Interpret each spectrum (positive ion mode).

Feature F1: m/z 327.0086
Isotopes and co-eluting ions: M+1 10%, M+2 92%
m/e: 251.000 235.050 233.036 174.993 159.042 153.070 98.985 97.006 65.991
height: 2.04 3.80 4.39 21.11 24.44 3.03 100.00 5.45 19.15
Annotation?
Best ion formula, uncertain: C9H19Cl3O4P+. Retention time: 0.6 min. Collision energy 27.5.

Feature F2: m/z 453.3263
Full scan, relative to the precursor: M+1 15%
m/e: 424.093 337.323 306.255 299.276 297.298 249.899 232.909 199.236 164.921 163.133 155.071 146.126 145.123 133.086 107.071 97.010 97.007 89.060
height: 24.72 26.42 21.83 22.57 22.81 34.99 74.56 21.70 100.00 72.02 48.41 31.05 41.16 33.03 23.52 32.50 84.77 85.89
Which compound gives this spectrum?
The ion is C22H46NO8+. What was isolated is the M+1 isotope of that ion. Retention time: 0.6 min. Collision energy 27.5.

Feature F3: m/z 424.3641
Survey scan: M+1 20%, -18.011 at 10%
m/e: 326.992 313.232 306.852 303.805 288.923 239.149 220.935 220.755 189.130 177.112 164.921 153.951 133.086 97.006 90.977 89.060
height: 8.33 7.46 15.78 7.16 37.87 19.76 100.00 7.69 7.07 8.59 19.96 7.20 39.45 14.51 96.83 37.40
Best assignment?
Best ion formula, uncertain: C22H50NO6+. Some main peaks are unassigned, so the spectrum may be mixed. Retention time: 0.6 min. Collision energy 27.5.

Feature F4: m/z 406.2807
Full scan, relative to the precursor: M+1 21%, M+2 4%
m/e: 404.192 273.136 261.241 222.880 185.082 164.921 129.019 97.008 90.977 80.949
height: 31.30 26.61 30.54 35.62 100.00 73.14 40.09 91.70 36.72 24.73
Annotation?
Best ion formula, uncertain: C20H40NO7+. Some main peaks are unassigned, so the spectrum may be mixed. Retention time: 0.6 min. Collision energy 27.5.

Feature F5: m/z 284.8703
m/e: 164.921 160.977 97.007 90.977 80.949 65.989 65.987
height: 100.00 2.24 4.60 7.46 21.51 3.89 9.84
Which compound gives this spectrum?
Likely inorganic or metal-containing ion. Estimated probability 0.80. The spectrum may be mixed. Retention time: 0.6 min. Collision energy 27.5.

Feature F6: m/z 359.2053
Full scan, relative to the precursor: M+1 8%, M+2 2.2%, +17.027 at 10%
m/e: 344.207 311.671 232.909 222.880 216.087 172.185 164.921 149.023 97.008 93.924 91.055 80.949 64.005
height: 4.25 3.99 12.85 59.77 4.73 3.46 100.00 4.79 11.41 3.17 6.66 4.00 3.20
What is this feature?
Best ion formula, uncertain: C21H28NO4+. What was isolated is the M+1 isotope of that ion. Retention time: 0.6 min. Collision energy 27.5.

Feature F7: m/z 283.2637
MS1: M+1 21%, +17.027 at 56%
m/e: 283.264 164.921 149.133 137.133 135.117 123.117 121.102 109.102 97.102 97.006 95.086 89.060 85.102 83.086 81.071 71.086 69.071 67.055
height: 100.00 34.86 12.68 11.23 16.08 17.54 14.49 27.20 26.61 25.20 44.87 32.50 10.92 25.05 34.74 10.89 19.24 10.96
ann: [C18H35O2+ (precursor)] - [C11H17+] [C10H17+] [C10H15+] [C9H15+] [C9H13+] [C8H13+] [C7H13+] - [C7H11+] - [C6H13+] [C6H11+] [C6H9+] [C5H11+] [C5H9+] [C5H7+]
What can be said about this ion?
C18H35O2+; most likely C18H34O2 as [M+H]+. No structure assigned. Estimated probability 0.77. Retention time: 0.6 min. Collision energy 27.5.

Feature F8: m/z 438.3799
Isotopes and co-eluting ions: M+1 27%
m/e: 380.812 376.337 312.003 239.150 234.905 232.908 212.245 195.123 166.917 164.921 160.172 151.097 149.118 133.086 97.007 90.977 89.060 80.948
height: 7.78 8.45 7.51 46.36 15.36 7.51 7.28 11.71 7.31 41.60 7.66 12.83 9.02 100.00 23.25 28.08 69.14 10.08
ann: - - - [C10H23O6+] - - - [C8H19O5+] - - - [C6H15O4+] [C7H17O3+] - - - - -
Annotation?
C23H52NO6+; most likely C23H48O6 as [M+NH4]+. No structure assigned. Estimated probability 0.81. Retention time: 0.6 min. Collision energy 27.5.
Structure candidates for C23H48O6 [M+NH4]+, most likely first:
- 2-[2-[2-[2-(2-tridecoxyethoxy)ethoxy]ethoxy]ethoxy]ethanol, CCCCCCCCCCCCCOCCOCCOCCOCCOCCO, p=0.15
- CCCCCCCCCCCC(C)OCCOCCOCCOCCOCCO (in silico), p=0.08
- other, p=0.77

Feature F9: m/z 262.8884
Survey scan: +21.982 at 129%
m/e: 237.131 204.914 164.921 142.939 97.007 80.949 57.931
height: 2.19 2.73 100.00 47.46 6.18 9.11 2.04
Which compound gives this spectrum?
Likely inorganic or metal-containing ion. Estimated probability 0.80. Retention time: 0.6 min. Collision energy 27.5.

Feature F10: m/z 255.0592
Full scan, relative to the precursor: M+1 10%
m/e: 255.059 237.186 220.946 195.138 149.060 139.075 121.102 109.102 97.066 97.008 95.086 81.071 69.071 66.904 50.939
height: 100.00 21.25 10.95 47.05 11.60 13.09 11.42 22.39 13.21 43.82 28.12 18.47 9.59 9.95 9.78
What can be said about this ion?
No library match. No formula scored well. Retention time: 0.6 min. Collision energy 27.5.

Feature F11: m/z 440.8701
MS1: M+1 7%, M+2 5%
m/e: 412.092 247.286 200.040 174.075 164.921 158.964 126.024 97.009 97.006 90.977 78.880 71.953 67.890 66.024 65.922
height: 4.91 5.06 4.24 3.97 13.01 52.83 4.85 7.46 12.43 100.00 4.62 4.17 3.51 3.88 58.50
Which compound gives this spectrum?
Likely inorganic or metal-containing ion. Estimated probability 0.80. Retention time: 0.7 min. Collision energy 27.5.

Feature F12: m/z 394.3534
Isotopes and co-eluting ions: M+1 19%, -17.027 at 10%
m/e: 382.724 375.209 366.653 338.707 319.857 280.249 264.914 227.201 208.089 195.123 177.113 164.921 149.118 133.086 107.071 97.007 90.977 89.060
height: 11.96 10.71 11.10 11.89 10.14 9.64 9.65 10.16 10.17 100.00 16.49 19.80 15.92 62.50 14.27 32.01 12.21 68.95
ann: - - - - - - - - - [C8H19O5+] - - [C7H17O3+] - [C4H11O3+] - - -
What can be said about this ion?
C21H48NO5+; most likely C21H44O5 as [M+NH4]+. No structure assigned. This scan alone may not settle the call. Estimated probability 0.85. Retention time: 0.7 min. Collision energy 27.5.
Structure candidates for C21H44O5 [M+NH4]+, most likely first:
- 2-[2-[2-(2-tridecoxyethoxy)ethoxy]ethoxy]ethanol, CCCCCCCCCCCCCOCCOCCOCCOCCO, p=0.18
- CCCCCCCCCCCC(C)OCCOCCOCCOCCO (in silico), p=0.03
- other, p=0.79

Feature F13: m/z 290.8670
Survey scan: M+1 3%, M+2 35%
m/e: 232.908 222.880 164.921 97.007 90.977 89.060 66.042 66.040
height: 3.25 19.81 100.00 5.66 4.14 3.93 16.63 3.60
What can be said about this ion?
Likely inorganic or metal-containing ion. Estimated probability 0.80. Retention time: 0.7 min. Collision energy 27.5.

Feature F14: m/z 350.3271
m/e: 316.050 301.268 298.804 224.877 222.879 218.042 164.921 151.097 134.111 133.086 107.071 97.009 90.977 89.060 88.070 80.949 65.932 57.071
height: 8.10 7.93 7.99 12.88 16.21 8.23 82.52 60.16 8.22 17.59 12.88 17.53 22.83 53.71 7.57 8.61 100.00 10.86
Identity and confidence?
The ion is C19H44NO4+. Some main peaks are unassigned, so the spectrum may be mixed. The spectrum may be mixed. Retention time: 0.7 min. Collision energy 27.5.

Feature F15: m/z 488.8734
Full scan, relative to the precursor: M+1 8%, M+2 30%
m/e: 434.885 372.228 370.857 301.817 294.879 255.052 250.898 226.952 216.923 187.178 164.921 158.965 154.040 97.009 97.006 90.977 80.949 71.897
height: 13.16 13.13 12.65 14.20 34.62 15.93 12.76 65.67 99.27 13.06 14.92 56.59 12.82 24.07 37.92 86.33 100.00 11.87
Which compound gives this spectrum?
Likely inorganic or metal-containing ion. Estimated probability 0.80. Retention time: 0.7 min. Collision energy 27.5.

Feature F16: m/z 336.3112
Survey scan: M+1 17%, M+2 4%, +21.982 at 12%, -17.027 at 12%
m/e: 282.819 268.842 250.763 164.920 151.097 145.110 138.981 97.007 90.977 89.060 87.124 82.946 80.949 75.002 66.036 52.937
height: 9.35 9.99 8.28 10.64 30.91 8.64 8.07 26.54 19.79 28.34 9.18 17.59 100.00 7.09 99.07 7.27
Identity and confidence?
The ion is C18H42NO4+. This scan alone may not settle the call. Some main peaks are unassigned, so the spectrum may be mixed. Retention time: 0.7 min. Collision energy 27.5.

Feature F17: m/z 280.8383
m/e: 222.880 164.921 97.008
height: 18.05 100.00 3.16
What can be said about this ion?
Likely inorganic or metal-containing ion. Estimated probability 0.80. The spectrum may be mixed. Retention time: 0.7 min. Collision energy 27.5.

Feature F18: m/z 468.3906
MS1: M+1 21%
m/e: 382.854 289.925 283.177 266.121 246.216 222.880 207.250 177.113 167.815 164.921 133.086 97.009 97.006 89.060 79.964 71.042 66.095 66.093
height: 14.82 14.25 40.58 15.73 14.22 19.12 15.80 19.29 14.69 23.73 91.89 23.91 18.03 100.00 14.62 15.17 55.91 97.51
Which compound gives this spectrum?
Best ion formula, uncertain: C24H54NO7+. This scan alone may not settle the call. Some main peaks are unassigned, so the spectrum may be mixed. Retention time: 0.7 min. Collision energy 27.5.

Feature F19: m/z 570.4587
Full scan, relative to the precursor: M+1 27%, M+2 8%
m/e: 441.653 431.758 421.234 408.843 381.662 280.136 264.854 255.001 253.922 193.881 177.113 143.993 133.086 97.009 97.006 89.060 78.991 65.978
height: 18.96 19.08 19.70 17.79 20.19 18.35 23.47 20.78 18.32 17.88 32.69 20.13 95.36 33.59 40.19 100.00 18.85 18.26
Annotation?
Best ion formula, uncertain: C29H64NO9+. This scan alone may not settle the call. Retention time: 0.7 min. Collision energy 27.5.

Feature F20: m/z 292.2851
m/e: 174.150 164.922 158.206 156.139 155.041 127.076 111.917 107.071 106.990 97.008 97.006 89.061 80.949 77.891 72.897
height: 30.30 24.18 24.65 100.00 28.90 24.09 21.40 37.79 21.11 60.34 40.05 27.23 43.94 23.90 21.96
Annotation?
The ion is C16H38NO3+. This scan alone may not settle the call. The spectrum may be mixed. Retention time: 0.7 min. Collision energy 27.5.

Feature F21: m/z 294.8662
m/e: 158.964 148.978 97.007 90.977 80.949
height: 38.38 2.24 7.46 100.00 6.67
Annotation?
Likely inorganic or metal-containing ion. Estimated probability 0.80. The spectrum may be mixed. Retention time: 0.7 min. Collision energy 27.5.

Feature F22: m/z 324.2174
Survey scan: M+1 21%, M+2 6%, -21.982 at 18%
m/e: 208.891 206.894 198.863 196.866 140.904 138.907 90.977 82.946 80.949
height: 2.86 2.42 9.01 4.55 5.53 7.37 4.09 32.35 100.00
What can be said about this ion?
Best ion formula, uncertain: C18H30NO4+. Some main peaks are unassigned, so the spectrum may be mixed. Retention time: 0.7 min. Collision energy 27.5.

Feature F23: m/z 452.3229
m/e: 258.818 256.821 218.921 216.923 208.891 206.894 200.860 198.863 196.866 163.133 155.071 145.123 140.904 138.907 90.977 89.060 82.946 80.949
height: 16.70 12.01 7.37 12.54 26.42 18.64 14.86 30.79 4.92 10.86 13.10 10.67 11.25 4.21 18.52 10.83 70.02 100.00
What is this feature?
The ion is C22H46NO8+. This scan alone may not settle the call. Some main peaks are unassigned, so the spectrum may be mixed. The spectrum may be mixed. Retention time: 0.7 min. Collision energy 27.5.

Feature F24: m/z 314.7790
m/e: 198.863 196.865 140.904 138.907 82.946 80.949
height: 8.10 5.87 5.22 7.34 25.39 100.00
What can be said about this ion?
Likely inorganic or metal-containing ion. Estimated probability 0.80. Retention time: 0.7 min. Collision energy 27.5.

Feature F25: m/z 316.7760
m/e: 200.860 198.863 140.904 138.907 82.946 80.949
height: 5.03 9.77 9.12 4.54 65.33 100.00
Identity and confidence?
Likely inorganic or metal-containing ion. Estimated probability 0.80. Retention time: 0.7 min. Collision energy 27.5.

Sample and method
Source: Homo sapiens
Mass spectrometer: Thermo Q Exactive Orbitrap
Preparation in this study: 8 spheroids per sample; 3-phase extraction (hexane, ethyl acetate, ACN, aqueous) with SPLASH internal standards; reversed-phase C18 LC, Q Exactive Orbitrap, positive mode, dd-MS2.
Strain: TERT-hWA
Treatment: adipogenic differentiation cocktail
Method: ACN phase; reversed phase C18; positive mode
Time: day 19
Extract: ACN phase
Material: Adipocyte spheroids
Dataset: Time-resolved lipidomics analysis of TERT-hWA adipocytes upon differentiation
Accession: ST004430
